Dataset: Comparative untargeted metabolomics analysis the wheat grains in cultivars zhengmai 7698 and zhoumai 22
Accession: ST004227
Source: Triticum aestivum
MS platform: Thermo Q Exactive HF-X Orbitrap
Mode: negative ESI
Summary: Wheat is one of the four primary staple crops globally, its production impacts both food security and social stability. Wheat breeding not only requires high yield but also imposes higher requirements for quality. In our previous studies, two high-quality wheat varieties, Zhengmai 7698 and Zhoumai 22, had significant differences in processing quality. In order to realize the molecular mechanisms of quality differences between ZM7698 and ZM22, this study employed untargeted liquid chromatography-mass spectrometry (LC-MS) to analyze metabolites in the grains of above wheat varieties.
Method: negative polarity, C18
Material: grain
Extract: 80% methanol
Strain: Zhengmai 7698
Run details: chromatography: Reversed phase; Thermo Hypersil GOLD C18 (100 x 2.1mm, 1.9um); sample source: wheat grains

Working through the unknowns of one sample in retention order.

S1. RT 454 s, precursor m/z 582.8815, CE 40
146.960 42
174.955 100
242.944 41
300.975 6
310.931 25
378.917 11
Likely inorganic or metal-containing ion. (p = 0.80)

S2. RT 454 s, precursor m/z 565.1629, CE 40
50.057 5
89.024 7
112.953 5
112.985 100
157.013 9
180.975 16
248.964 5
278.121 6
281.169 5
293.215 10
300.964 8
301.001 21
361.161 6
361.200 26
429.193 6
No confident formula. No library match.

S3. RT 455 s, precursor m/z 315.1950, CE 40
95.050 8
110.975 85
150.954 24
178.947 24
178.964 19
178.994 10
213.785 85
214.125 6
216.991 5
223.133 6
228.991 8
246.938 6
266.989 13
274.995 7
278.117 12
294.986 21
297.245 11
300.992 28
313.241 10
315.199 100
Ion formula probably C18H28NaO3-. This ion alone may not settle the call. The spectrum may be mixed.

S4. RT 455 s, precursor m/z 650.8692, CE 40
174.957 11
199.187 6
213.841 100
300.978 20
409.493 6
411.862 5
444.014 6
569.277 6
Likely inorganic or metal-containing ion. (p = 0.65)

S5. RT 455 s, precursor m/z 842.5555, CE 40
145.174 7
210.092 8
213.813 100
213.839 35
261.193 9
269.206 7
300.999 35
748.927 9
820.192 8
Ion formula probably C45H81NO11P-. Some main peaks are unassigned, so the spectrum may be mixed.

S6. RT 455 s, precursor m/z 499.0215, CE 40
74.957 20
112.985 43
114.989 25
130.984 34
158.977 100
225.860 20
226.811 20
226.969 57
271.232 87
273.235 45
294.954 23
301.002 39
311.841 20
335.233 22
Likely inorganic or metal-containing ion. (p = 0.65) The spectrum may be mixed.

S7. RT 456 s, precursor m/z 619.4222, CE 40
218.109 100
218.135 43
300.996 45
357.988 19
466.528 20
Ion formula probably C36H59O8-.

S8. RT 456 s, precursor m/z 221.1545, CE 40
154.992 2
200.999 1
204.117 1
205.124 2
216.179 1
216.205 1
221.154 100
Ion formula probably C14H21O2-. This scan alone may not settle the call.

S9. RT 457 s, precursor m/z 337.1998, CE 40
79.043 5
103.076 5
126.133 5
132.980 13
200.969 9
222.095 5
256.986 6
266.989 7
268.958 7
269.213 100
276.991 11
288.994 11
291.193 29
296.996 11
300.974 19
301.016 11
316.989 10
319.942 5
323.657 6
Ion formula probably C17H30NaO5-. This ion alone may not settle the call. The spectrum may be mixed.

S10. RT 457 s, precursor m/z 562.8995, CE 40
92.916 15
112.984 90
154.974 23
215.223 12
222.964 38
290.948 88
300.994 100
Likely inorganic or metal-containing ion. (p = 0.80)

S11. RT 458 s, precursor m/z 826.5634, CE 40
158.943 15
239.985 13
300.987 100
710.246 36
Ion formula probably C45H81NO10P-. This scan alone may not settle the call.

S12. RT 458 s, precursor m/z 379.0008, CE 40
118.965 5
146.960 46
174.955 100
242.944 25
Likely inorganic or metal-containing ion. (p = 0.80) The spectrum may be mixed.

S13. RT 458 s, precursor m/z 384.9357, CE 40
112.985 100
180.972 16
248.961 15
Probably not a sample metabolite as such: salt cluster ion, C6O6F9Na2-. (p = 0.96)

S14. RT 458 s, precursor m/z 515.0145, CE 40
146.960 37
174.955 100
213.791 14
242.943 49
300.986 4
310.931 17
Likely inorganic or metal-containing ion. (p = 0.80) The spectrum may be mixed.

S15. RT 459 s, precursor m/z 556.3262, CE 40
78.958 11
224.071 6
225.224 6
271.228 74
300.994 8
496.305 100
Ion formula probably C25H51NO10P-. This ion alone may not settle the call.
